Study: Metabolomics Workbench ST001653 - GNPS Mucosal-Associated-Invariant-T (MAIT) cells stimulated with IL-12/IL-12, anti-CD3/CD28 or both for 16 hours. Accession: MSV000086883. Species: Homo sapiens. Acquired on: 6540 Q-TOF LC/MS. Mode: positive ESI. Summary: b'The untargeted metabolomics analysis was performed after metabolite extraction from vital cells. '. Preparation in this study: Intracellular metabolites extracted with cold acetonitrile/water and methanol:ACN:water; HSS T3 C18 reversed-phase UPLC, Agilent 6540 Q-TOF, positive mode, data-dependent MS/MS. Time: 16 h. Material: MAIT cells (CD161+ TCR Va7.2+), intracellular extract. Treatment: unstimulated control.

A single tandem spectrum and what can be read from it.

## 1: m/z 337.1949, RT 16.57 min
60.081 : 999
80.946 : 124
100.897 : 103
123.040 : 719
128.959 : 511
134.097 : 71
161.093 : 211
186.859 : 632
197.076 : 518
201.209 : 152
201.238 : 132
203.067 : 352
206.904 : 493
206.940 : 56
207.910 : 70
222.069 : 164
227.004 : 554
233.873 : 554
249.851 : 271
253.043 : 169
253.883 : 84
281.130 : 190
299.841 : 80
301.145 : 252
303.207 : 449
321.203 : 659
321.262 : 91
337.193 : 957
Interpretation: Mass differences fit H2S to 303.207. Small ions: 134.097 C9H12N+, 60.081 C3H10N+.
